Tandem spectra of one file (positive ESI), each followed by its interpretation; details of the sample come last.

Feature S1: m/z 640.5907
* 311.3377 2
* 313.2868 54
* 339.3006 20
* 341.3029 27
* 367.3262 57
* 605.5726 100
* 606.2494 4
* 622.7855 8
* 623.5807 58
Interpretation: Best ion formula, uncertain: C39H78NO5+. tR 24.4 min.

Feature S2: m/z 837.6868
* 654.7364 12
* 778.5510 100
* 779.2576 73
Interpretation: Ion formula C47H95N2NaO6P+; adduct and structure open. This scan alone may not settle the call. Much of the strong signal is not assigned to this ion. tR 24.4 min.

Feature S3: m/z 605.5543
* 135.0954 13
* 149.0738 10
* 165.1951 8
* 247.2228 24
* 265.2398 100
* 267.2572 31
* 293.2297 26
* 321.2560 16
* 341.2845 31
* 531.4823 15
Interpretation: Best ion formula, uncertain: C39H73O4+. This scan alone may not settle the call. Much of the strong signal is not assigned to this ion. tR 24.5 min.

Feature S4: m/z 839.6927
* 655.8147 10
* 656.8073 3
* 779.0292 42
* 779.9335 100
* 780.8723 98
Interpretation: Best ion formula, uncertain: C47H95N2NaO6P+. The selected precursor is its M+2 isotope peak. tR 24.5 min.

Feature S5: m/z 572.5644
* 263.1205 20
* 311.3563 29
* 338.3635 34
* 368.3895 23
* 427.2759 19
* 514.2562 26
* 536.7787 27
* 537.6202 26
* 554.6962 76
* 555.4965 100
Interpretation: Best ion formula, uncertain: C35H74NO4+. This scan alone may not settle the call. tR 24.6 min.

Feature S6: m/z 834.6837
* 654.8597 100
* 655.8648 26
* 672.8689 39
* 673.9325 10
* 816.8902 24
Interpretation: Ion formula C48H93NNaO8+; adduct and structure open. Another ion of the same compound would help confirm this. tR 24.6 min.

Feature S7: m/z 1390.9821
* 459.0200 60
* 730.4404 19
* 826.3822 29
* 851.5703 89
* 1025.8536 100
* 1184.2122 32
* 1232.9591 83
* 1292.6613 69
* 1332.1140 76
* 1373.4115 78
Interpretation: Best ion formula, uncertain: C75H142NO17P2+. tR 24.6 min.

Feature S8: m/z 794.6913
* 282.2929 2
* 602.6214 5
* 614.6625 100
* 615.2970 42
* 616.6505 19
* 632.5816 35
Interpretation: Tentatively the lipid HexCer 42:1;O2 (C48H93NO8, [M+H-H2O]+). This scan alone may not settle the call. tR 24.6 min.

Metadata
Organism or sample type: Homo sapiens
Instrument: LTQ Orbitrap Velos
Study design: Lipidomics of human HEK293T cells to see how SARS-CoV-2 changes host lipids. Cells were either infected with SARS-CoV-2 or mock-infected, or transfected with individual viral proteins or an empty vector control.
Sample: treatment: viral protein S plasmid; time: 48 h; strain: HEK293T; material: cells
Project: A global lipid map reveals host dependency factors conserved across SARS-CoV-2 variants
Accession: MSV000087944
